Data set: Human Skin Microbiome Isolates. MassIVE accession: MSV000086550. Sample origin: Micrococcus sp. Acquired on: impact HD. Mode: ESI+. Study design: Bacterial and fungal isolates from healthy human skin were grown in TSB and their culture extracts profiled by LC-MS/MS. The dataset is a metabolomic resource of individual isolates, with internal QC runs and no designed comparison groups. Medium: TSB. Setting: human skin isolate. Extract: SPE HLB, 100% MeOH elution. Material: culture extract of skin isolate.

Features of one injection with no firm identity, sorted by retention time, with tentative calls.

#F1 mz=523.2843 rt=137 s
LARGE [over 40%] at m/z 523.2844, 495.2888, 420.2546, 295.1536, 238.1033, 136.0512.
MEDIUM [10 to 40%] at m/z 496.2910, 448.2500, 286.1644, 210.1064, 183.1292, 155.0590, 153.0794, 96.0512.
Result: Neutral losses: CO to 495.2888.

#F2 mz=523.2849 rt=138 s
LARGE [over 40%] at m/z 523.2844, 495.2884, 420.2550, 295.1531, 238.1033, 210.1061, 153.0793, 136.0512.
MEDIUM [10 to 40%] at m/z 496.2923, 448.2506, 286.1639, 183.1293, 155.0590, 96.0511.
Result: Neutral losses: CO to 495.2884, C2H5NO2 to 448.2506.

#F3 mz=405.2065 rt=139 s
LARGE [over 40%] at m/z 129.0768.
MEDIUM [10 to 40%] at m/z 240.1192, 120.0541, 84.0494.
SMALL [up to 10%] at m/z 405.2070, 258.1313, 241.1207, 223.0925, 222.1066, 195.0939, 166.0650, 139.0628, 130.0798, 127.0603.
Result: Likely magnesium adduct ion: MgC14H34N2O8Na+. Estimated probability 0.58.

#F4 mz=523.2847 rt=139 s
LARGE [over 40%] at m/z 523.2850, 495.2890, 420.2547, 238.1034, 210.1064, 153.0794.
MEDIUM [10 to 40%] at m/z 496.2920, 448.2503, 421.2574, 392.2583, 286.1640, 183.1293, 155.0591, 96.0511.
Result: Neutral losses: CO to 495.2890.

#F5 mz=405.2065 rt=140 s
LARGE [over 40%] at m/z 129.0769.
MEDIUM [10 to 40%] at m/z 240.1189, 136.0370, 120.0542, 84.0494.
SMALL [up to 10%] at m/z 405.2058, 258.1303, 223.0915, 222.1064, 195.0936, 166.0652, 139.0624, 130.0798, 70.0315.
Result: Likely magnesium adduct ion: MgC14H34N2O8Na+. Estimated probability 0.58.

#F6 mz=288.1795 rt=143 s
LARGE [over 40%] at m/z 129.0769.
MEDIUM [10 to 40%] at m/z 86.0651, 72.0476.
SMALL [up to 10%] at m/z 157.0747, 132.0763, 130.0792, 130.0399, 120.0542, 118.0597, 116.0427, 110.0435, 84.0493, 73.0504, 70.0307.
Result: Likely magnesium adduct ion: MgC13H28O5+. Estimated probability 0.64.

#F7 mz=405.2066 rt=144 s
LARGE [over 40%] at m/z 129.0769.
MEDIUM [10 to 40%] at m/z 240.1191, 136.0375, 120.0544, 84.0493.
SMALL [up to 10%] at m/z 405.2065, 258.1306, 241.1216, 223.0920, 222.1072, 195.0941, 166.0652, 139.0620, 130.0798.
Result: Likely magnesium adduct ion: MgC14H34N2O8Na+. Estimated probability 0.58.

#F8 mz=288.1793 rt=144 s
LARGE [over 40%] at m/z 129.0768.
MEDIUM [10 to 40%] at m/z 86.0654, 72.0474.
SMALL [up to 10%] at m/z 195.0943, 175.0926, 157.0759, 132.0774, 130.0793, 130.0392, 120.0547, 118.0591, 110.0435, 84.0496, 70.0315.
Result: Likely magnesium adduct ion: MgC13H28O5+. Estimated probability 0.64.

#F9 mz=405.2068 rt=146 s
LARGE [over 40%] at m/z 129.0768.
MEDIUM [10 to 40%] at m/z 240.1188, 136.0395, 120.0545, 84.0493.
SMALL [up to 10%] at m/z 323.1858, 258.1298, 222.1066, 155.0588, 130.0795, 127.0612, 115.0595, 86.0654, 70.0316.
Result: Likely magnesium adduct ion: MgC14H34N2O8Na+. Estimated probability 0.58.

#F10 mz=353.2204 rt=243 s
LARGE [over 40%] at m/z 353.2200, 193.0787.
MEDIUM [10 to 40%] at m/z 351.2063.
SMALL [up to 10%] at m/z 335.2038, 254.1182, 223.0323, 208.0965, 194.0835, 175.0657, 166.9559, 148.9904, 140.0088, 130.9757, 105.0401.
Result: Unassigned.

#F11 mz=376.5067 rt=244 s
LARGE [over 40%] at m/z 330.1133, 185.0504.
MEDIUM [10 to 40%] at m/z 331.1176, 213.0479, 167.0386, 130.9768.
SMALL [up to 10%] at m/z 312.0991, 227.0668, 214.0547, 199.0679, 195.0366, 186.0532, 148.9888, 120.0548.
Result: Reads as inorganic or metal-containing ion. This scan alone may not settle the call. Estimated probability 0.66.

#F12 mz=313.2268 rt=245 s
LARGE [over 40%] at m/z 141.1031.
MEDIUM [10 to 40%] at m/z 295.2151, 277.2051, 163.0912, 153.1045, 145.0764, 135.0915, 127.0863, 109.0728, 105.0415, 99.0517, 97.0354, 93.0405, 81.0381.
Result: Neutral losses: H2O to 295.2151, 2 H2O to 277.2051. Fragments with one fitting formula: 145.0764 C9H9N2+, 135.0915 C8H11N2+, 127.0863 C6H11N2O+.

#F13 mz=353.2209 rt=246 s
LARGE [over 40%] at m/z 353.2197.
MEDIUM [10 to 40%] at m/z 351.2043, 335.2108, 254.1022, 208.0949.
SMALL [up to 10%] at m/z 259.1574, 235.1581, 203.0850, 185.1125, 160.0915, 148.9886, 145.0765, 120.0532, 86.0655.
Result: Neutral losses: H2O to 335.2108. Fragments with one fitting formula: 145.0765 C9H9N2+.

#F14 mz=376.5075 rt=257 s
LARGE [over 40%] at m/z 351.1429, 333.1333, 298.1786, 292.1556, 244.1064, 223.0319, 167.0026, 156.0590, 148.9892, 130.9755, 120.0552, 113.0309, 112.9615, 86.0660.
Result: Reads as inorganic or metal-containing ion. This scan alone may not settle the call. Estimated probability 0.78.

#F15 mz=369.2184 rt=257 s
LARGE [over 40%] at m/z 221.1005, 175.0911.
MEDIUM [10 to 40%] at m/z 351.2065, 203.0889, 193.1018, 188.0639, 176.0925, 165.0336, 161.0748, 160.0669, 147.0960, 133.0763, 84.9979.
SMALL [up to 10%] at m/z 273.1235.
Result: Neutral losses: H2O to 351.2065. Fragments with one fitting formula: 133.0763 C8H9N2+.

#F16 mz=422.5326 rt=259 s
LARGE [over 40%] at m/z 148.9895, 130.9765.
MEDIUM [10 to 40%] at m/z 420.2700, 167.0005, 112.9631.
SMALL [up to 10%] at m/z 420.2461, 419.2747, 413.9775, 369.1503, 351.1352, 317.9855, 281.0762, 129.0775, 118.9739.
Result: Reads as inorganic or metal-containing ion. Estimated probability 0.80.

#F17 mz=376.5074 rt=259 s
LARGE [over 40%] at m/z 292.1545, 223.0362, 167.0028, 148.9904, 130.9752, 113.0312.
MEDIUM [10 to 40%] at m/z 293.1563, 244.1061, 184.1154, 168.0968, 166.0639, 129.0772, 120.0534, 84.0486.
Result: Reads as inorganic or metal-containing ion. This scan alone may not settle the call. Estimated probability 0.78.

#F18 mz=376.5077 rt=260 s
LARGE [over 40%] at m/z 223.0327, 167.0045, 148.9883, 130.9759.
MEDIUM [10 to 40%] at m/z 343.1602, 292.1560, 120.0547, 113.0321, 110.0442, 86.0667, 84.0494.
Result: Reads as inorganic or metal-containing ion. This scan alone may not settle the call. Estimated probability 0.78.

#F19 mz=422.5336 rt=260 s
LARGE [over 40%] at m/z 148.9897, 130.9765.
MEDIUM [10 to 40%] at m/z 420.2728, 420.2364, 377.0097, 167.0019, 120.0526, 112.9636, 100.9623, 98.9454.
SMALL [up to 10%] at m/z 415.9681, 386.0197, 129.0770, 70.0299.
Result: Reads as inorganic or metal-containing ion. Estimated probability 0.80.

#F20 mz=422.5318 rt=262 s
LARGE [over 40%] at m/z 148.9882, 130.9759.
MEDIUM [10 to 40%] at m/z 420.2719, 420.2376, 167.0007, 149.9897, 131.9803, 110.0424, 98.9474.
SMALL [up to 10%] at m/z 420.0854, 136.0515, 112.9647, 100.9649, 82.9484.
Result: Reads as inorganic or metal-containing ion. Estimated probability 0.80.

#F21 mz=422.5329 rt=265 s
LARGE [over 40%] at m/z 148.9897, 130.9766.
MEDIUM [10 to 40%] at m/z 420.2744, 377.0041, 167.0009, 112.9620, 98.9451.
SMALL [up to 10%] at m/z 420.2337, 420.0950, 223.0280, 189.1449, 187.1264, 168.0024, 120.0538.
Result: Reads as inorganic or metal-containing ion. Estimated probability 0.80.

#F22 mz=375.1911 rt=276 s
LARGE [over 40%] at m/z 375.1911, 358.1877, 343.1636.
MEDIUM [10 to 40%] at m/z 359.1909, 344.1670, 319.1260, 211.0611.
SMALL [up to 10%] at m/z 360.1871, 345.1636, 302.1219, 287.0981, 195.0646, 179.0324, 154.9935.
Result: Best ion formula, uncertain: C20H27N2O5+. This ion alone may not settle the call.

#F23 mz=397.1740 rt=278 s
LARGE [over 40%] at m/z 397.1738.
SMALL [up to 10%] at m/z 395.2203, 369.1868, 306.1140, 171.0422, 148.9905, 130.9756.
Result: Best ion formula, uncertain: C20H26N2NaO5+. This scan alone may not settle the call.

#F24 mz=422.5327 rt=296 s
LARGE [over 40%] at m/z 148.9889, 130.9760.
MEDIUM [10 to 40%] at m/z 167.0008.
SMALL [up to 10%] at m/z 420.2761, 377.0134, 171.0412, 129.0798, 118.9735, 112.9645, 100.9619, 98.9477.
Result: Reads as inorganic or metal-containing ion. Estimated probability 0.80.

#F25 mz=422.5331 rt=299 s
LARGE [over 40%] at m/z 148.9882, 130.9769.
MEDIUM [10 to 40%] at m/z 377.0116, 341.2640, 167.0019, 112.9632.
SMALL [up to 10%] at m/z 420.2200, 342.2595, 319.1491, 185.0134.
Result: Reads as inorganic or metal-containing ion. Estimated probability 0.80.

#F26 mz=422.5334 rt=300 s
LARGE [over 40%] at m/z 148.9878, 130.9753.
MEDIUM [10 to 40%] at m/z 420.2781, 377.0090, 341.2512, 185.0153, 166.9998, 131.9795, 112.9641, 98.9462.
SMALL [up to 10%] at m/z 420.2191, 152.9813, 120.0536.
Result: Reads as inorganic or metal-containing ion. Estimated probability 0.80.

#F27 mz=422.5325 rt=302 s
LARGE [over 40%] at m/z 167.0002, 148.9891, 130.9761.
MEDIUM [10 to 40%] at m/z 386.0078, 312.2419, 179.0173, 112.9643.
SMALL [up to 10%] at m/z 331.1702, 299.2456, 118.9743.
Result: Reads as inorganic or metal-containing ion. Estimated probability 0.80.

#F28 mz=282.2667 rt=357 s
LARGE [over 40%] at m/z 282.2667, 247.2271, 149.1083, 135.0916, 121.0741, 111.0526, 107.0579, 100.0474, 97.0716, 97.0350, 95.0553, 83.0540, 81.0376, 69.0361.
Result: Not annotated.

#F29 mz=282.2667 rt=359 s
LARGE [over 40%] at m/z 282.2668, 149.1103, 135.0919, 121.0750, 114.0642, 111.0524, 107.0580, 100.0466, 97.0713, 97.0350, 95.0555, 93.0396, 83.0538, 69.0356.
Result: No annotation.
